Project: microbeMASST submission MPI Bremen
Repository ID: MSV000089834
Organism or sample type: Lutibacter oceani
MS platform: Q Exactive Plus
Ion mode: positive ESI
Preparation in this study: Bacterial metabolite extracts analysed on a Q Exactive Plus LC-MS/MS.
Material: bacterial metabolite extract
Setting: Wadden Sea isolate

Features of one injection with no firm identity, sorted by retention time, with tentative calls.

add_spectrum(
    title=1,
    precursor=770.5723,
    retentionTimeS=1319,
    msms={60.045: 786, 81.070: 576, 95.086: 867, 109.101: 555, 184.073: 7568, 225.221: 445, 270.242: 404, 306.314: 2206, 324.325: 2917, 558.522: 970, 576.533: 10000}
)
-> Low-mass fragments fit 109.101 C8H13+, 95.086 C7H11+, 81.070 C6H9+, 60.045 C2H6NO+.

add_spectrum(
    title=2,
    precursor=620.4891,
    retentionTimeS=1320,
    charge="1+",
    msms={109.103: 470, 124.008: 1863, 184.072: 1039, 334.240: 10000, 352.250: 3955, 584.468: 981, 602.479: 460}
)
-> Tentatively Sulfobacin A, CC(C)CCCCCCCCCCCC(O)CC(=O)NC(CS(=O)(=O)O)C(O)CCCCCCCCCCCC(C)C or a related isomer (C34H69NO6S, [M+H]+). Confidence 0.55.
Annotated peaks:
- m/z 184.072 C9H12O4+•
- m/z 334.240 C17H36NO3S+
- m/z 352.250 C17H38NO4S+
- m/z 584.468 C34H66NO4S+ (loss of 2 H2O)
- m/z 602.479 C34H68NO5S+ (loss of H2O)
Ranked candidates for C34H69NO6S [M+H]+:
- Sulfobacin A, CC(C)CCCCCCCCCCCC(O)CC(=O)NC(CS(=O)(=O)O)C(O)CCCCCCCCCCCC(C)C 0.55
- CCCCCCCCCCCCCCCC(O)C(=O)NC(CS(=O)(=O)O)C(O)CCCCCCCCCCCCCC 0.09
- none of these 0.36

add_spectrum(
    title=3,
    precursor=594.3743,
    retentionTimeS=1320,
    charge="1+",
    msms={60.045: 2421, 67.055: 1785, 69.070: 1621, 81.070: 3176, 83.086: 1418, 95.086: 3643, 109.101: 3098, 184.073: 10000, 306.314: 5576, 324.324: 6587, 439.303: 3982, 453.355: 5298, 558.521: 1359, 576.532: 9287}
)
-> Ion formula probably C29H57NO9P+. Confidence 0.81.
Annotated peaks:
- m/z 60.045 C2H6NO+
- m/z 67.055 C5H7+
- m/z 69.070 C5H9+
- m/z 81.070 C6H9+
- m/z 83.086 C6H11+
- m/z 95.086 C7H11+
- m/z 109.101 C8H13+
- m/z 184.073 C5H15NO4P+
- m/z 306.314 C21H40N+
- m/z 324.324 C21H42NO+
- m/z 439.303 C25H43O6+ (loss of C4H14NO3P)
- m/z 453.355 C27H49O5+ (loss of C2H8NO4P)
